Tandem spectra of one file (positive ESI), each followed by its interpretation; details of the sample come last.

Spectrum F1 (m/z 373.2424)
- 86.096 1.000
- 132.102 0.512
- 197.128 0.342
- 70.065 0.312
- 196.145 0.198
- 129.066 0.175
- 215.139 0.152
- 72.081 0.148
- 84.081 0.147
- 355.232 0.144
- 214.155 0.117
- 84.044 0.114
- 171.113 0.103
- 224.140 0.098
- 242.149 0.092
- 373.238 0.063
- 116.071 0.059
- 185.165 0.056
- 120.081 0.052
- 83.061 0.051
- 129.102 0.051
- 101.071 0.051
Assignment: Ion formula probably C17H33N4O5+. This spectrum alone may not be enough to confirm it. It comes off at 2.1 min.
Assigned peaks: 355.232 = C17H31N4O4+ (H2O lost); 242.149 = C11H20N3O3+; 224.140 = C11H18N3O2+; 215.139 = C10H19N2O3+; 214.155 = C10H20N3O2+; 197.128 = C10H17N2O2+; 196.145 = C10H18N3O+; 185.165 = C10H21N2O+; 171.113 = C8H15N2O2+; 132.102 = C6H14NO2+; 129.102 = C6H13N2O+; 129.066 = C5H9N2O2+; 120.081 = C8H10N+; 116.071 = C5H10NO2+; 101.071 = C4H9N2O+; 86.096 = C5H12N+; 84.081 = C5H10N+; 84.044 = C4H6NO+; 83.061 = C4H7N2+; 72.081 = C4H10N+; 70.065 = C4H8N+

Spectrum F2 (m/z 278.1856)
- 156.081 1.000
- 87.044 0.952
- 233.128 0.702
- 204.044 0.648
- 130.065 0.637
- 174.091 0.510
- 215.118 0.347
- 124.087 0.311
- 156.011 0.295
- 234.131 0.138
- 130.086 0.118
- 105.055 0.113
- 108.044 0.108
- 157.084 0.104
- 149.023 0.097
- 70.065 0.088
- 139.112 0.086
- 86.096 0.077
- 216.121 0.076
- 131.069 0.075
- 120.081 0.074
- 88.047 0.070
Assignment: C15H24N3O2+; most likely C15H20N2O2 as [M+NH4]+. No structure assigned. Class: Indoles and derivatives. It comes off at 2.4 min.
Ranked candidates for C15H20N2O2 [M+NH4]+: N-[(2S)-1-hydroxy-3-(1H-indol-3-yl)propan-2-yl]butanamide, CCCC(=O)NC(CO)Cc1c[nH]c2ccccc12, p=26%; CC(C)C(=O)NC(CO)Cc1c[nH]c2ccccc12 (in silico), p=3%; something else, p=71%
Assigned peaks: 233.128 = C13H17N2O2+ (C2H7N lost); 215.118 = C13H15N2O+ (C2H9NO lost); 174.091 = C11H12NO+; 139.112 = C9H15O+; 130.086 = C6H12NO2+; 130.065 = C9H8N+; 124.087 = C6H10N3+; 120.081 = C8H10N+; 108.044 = C6H6NO+; 87.044 = C4H7O2+; 86.096 = C5H12N+; 70.065 = C4H8N+

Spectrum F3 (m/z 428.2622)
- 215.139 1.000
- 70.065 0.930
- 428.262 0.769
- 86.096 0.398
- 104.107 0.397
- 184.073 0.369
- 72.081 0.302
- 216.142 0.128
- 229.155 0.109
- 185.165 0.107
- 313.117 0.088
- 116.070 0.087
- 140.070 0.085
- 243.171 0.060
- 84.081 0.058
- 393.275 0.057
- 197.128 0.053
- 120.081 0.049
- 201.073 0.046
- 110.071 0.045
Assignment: Small ions: 116.070 C5H10NO2+, 104.107 C5H14NO+, 86.096 C5H12N+, 84.081 C5H10N+, 72.081 C4H10N+, 70.065 C4H8N+. No confident formula. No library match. It comes off at 2.2 min.

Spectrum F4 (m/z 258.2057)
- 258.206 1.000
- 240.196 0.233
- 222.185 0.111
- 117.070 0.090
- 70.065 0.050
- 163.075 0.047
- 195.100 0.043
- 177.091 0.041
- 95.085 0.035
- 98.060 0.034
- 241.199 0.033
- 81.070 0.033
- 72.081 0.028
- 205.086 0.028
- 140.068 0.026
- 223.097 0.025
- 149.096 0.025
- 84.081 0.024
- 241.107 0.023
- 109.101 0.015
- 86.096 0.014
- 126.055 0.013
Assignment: C14H28NO3+; most likely C14H27NO3 as [M+H]+. No structure assigned. It comes off at 2.1 min.
Ranked candidates for C14H27NO3 [M+H]+: CC1NC(CCCCCCCC(=O)O)CCC1O, p=14%; something else, p=86%
Assigned peaks: 258.206 = precursor; 240.196 = C14H26NO2+ (H2O lost); 222.185 = C14H24NO+ (2 H2O lost); 126.055 = C6H8NO2+; 117.070 = C9H9+; 109.101 = C8H13+; 98.060 = C5H8NO+; 95.085 = C7H11+; 86.096 = C5H12N+; 84.081 = C5H10N+; 81.070 = C6H9+; 72.081 = C4H10N+; 70.065 = C4H8N+

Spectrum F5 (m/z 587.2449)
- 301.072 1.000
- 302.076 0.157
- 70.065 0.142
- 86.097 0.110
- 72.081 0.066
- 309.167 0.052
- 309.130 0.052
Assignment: Small ions: 86.097 C5H12N+, 72.081 C4H10N+, 70.065 C4H8N+. No confident formula. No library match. It comes off at 2.0 min.

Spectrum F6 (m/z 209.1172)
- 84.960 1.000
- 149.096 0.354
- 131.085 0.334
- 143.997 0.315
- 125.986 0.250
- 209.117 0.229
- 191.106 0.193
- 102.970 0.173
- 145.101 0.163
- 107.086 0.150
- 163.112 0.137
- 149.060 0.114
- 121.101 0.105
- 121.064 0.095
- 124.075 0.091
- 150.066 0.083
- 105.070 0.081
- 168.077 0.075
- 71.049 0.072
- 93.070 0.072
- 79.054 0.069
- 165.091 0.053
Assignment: Composition C12H17O3+; not identified further. It comes off at 2.2 min.

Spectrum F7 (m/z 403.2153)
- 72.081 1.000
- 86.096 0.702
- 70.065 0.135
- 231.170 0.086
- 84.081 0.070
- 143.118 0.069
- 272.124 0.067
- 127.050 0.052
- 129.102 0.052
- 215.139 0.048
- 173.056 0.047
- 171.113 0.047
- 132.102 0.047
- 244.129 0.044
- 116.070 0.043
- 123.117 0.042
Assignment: C17H31N4O7+; most likely C17H30N4O7 as [M+H]+. No structure assigned. A better scan would help confirm this. It comes off at 1.9 min.
Assigned peaks: 272.124 = C11H18N3O5+; 244.129 = C10H18N3O4+; 231.170 = C11H23N2O3+; 215.139 = C10H19N2O3+; 173.056 = C6H9N2O4+; 171.113 = C8H15N2O2+; 143.118 = C7H15N2O+; 132.102 = C6H14NO2+; 129.102 = C6H13N2O+; 127.050 = C5H7N2O2+; 123.117 = C9H15+; 116.070 = C5H10NO2+; 86.096 = C5H12N+; 84.081 = C5H10N+; 72.081 = C4H10N+; 70.065 = C4H8N+

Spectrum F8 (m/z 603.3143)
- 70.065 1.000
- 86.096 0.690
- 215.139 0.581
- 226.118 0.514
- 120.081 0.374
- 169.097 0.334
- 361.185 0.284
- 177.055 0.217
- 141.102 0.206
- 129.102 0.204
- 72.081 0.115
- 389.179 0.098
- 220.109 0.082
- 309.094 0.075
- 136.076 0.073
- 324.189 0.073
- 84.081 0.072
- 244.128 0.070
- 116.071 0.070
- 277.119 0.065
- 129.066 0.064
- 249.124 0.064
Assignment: Ion formula probably C29H43N6O8+. This spectrum alone may not be enough to confirm it. It comes off at 2.1 min.
Ranked candidates for C29H42N6O8 [M+H]+: CC(C)C(N)C(=O)N1CCCC1C(=O)NC(Cc1ccc(O)cc1)C(=O)N1CCCC1C(=O)NC(CCC(N)=O)C(=O)O, p=33%; something else, p=67%
Assigned peaks: 309.094 = C11H13N6O5+; 249.124 = C13H17N2O3+; 226.118 = C10H16N3O3+; 215.139 = C10H19N2O3+; 177.055 = C10H9O3+; 169.097 = C8H13N2O2+; 141.102 = C7H13N2O+; 136.076 = C8H10NO+; 129.102 = C6H13N2O+; 129.066 = C5H9N2O2+; 120.081 = C8H10N+; 116.071 = C5H10NO2+; 86.096 = C5H12N+; 84.081 = C5H10N+; 72.081 = C4H10N+; 70.065 = C4H8N+

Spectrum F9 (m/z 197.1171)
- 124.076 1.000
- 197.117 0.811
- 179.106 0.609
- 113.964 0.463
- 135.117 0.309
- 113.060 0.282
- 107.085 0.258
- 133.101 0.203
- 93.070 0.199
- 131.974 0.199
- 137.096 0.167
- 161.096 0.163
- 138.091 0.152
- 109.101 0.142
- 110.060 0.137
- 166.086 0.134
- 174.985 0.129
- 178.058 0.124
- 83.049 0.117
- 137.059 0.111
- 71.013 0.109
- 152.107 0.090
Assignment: Composition C11H17O3+; not identified further. It comes off at 2.5 min.
Assigned peaks: 197.117 = precursor; 179.106 = C11H15O2+ (H2O lost); 161.096 = C11H13O+ (2 H2O lost); 137.096 = C9H13O+ (C2H4O2 lost); 137.059 = C8H9O2+ (C3H8O lost); 135.117 = C10H15+ (CH2O3 lost); 133.101 = C10H13+ (CH2O2 + H2O lost); 113.060 = C6H9O2+ (C5H8O lost); 109.101 = C8H13+ (C3H4O3 lost); 107.085 = C8H11+ (C3H6O3 lost); 93.070 = C7H9+; 83.049 = C5H7O+; 71.013 = C3H3O2+

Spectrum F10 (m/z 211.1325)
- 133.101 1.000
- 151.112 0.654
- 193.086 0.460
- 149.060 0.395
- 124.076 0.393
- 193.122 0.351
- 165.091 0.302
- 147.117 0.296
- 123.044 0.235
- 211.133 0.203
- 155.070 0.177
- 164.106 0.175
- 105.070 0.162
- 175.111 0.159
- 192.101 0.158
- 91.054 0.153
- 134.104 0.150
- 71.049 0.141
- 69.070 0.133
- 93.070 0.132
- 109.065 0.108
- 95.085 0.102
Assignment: [M+H]+ of C12H18O3, probably Jasmonic acid, CCC=CCC1C(=O)CCC1CC(=O)O. It comes off at 2.3 min.
Ranked candidates for C12H18O3 [M+H]+: Jasmonic acid, CCC=CCC1C(=O)CCC1CC(=O)O, p=78%; something else, p=22%
Assigned peaks: 211.133 = precursor; 193.122 = C12H17O2+ (H2O lost); 175.111 = C12H15O+ (2 H2O lost); 165.091 = C10H13O2+ (C2H6O lost); 155.070 = C8H11O3+ (C4H8 lost); 151.112 = C10H15O+ (C2H4O2 lost); 149.060 = C9H9O2+ (C3H10O lost); 147.117 = C11H15+ (CH2O2 + H2O lost); 133.101 = C10H13+ (C2H6O3 lost); 123.044 = C7H7O2+ (C5H12O lost); 109.065 = C7H9O+; 105.070 = C8H9+; 95.085 = C7H11+; 93.070 = C7H9+; 91.054 = C7H7+; 71.049 = C4H7O+; 69.070 = C5H9+

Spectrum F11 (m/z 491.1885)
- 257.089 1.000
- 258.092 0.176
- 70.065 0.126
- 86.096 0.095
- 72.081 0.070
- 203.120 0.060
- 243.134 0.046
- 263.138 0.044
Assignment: Ion formula probably C24H28N4NaO6+. It comes off at 2.4 min.
Assigned peaks: 243.134 = C11H19N2O4+; 86.096 = C5H12N+; 72.081 = C4H10N+; 70.065 = C4H8N+

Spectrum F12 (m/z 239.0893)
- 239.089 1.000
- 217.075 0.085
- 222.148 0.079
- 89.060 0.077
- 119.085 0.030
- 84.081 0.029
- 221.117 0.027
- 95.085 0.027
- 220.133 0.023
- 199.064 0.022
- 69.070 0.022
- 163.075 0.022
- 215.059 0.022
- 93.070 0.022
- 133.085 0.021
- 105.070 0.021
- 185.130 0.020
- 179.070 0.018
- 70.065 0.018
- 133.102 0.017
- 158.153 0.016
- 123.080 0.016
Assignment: Small ions: 105.070 C8H9+, 95.085 C7H11+, 93.070 C7H9+, 89.060 C4H9O2+, 84.081 C5H10N+, 70.065 C4H8N+, 69.070 C5H9+. No confident formula. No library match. It comes off at 2.4 min.

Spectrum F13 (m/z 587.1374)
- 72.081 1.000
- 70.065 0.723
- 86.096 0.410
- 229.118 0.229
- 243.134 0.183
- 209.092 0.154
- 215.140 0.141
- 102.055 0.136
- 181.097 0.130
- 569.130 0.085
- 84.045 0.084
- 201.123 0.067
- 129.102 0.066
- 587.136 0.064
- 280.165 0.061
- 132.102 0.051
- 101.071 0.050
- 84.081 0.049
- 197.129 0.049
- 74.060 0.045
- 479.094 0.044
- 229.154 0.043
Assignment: Small ions: 102.055 C4H8NO2+, 101.071 C4H9N2O+, 86.096 C5H12N+, 84.045 C4H6NO+, 72.081 C4H10N+, 70.065 C4H8N+. No confident formula. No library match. It comes off at 2.3 min.

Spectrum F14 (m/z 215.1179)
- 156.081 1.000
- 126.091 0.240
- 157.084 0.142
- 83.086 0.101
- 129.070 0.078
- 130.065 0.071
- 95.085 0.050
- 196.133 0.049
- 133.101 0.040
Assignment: C13H15N2O+; most likely C13H14N2O as [M+H]+. No structure assigned. It comes off at 2.3 min.
Ranked candidates for C13H14N2O [M+H]+: CC(=O)N1CCc2[nH]c3ccccc3c2C1, p=8%; 2-acetyl-1,2,3,4-tetrahydro-beta-carboline, CC(=O)N1CCc2c([nH]c3ccccc23)C1, p=6%; something else, p=86%
Assigned peaks: 156.081 = C11H10N+ (C2H5NO lost); 133.101 = C10H13+ (C3H2N2O lost); 130.065 = C9H8N+ (C4H7NO lost); 129.070 = C10H9+ (C3H6N2O lost); 126.091 = C7H12NO+ (C6H3N lost); 95.085 = C7H11+; 83.086 = C6H11+

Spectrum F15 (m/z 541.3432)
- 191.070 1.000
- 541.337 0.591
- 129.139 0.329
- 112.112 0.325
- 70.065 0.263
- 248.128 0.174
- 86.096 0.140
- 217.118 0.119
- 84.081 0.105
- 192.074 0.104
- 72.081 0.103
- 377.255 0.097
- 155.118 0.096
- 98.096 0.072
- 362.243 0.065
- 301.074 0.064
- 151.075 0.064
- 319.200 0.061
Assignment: Small ions: 129.139 C7H17N2+, 112.112 C7H14N+, 98.096 C6H12N+, 86.096 C5H12N+, 84.081 C5H10N+, 72.081 C4H10N+, 70.065 C4H8N+. Formula candidates: C27H49N4O5S+, score 0.16. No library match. It comes off at 2.1 min.

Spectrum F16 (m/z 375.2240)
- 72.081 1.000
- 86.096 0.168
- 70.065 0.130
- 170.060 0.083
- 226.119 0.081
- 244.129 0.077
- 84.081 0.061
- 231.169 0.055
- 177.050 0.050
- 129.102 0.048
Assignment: C16H31N4O6+; most likely C16H30N4O6 as [M+H]+. No structure assigned. It comes off at 1.9 min.
Assigned peaks: 244.129 = C10H18N3O4+; 231.169 = C11H23N2O3+; 226.119 = C10H16N3O3+; 177.050 = C5H9N2O5+; 170.060 = C11H8NO+; 129.102 = C6H13N2O+; 86.096 = C5H12N+; 84.081 = C5H10N+; 72.081 = C4H10N+; 70.065 = C4H8N+

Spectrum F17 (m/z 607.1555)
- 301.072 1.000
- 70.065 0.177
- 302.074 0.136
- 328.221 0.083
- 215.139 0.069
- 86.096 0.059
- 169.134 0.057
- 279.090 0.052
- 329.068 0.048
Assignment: Small ions: 86.096 C5H12N+, 70.065 C4H8N+. No confident formula. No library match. It comes off at 2.0 min.

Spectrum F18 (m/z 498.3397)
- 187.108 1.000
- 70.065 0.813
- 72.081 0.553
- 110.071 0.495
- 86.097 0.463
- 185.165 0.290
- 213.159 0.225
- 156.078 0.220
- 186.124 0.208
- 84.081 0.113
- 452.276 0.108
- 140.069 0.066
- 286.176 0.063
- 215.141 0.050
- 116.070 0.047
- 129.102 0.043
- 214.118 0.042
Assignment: Small ions: 86.097 C5H12N+, 84.081 C5H10N+, 72.081 C4H10N+, 70.065 C4H8N+. No confident formula. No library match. It comes off at 2.3 min.

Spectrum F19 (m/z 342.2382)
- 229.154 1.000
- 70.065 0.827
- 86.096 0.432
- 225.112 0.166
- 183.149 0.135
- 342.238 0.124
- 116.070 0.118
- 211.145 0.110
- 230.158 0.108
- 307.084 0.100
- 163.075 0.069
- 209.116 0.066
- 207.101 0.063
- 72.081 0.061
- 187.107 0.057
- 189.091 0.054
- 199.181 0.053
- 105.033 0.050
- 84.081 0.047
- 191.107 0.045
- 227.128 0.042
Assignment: Tentatively Leu-Pro-Ile, CCC(C)C(NC(=O)C1CCCN1C(=O)C(N)CC(C)C)C(=O)O or a related isomer (C17H31N3O4, [M+H]+). Class: Carboxylic acids and derivatives. It comes off at 2.2 min.
Ranked candidates for C17H31N3O4 [M+H]+: diprotin A, CCC(C)C(N)C(=O)N1CCCC1C(=O)NC(C(=O)O)C(C)CC, p=27%; Leu-Pro-Ile, CCC(C)C(NC(=O)C1CCCN1C(=O)C(N)CC(C)C)C(=O)O, p=8%; something else, p=65%
Assigned peaks: 342.238 = precursor; 229.154 = C11H21N2O3+; 227.128 = C12H19O4+; 225.112 = C12H17O4+; 211.145 = C11H19N2O2+; 209.116 = C12H17O3+; 199.181 = C11H23N2O+; 187.107 = C8H15N2O3+; 183.149 = C10H19N2O+; 163.075 = C10H11O2+; 116.070 = C5H10NO2+; 105.033 = C7H5O+; 86.096 = C5H12N+; 84.081 = C5H10N+; 72.081 = C4H10N+; 70.065 = C4H8N+

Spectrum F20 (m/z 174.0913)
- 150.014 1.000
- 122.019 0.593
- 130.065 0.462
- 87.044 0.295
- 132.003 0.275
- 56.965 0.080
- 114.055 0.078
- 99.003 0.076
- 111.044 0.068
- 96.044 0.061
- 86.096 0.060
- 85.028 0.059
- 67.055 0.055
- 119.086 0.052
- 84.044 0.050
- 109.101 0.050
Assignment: C11H12NO+; most likely C11H11NO as [M+H]+. No structure assigned. Much of the strong signal is not assigned to this ion. It comes off at 2.4 min.

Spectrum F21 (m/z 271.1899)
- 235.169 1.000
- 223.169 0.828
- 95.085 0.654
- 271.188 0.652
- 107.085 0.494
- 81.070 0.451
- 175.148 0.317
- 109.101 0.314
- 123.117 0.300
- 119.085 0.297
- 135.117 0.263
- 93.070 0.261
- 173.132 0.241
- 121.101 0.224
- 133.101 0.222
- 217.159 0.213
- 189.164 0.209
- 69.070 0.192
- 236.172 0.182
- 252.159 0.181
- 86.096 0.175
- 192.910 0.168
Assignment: Losses from the precursor: 2 H2O to 235.169, 3 H2O to 217.159. Small ions: 135.117 C10H15+, 123.117 C9H15+, 121.101 C9H13+, 109.101 C8H13+, 107.085 C8H11+, 95.085 C7H11+, 93.070 C7H9+, 86.096 C5H12N+, 81.070 C6H9+, 69.070 C5H9+. No confident formula. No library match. It comes off at 2.2 min.

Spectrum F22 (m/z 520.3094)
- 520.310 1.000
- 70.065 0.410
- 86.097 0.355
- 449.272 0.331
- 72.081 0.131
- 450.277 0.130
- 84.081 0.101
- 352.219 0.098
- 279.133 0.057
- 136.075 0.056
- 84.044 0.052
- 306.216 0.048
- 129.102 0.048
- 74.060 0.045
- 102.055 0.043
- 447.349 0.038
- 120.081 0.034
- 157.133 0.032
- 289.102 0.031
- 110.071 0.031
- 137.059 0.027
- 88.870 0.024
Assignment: C24H43N5NaO6+; most likely C24H43N5O6 as [M+Na]+. No structure assigned. This ion alone may not settle the call. It comes off at 2.2 min.
Assigned peaks: 520.310 = precursor; 449.272 = C21H38N4NaO5+ (C3H5NO lost); 157.133 = C8H17N2O+; 137.059 = C8H9O2+; 136.075 = C8H10NO+; 129.102 = C6H13N2O+; 120.081 = C8H10N+; 110.071 = C5H8N3+; 102.055 = C4H8NO2+; 86.097 = C5H12N+; 84.081 = C5H10N+; 84.044 = C4H6NO+; 74.060 = C3H8NO+; 72.081 = C4H10N+; 70.065 = C4H8N+

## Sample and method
Organism: Mus musculus
Mass spectrometer: Q Exactive
Strain: C57BL/6N
Method: C18 UHPLC, Q Exactive, positive mode
Material: feces
Study: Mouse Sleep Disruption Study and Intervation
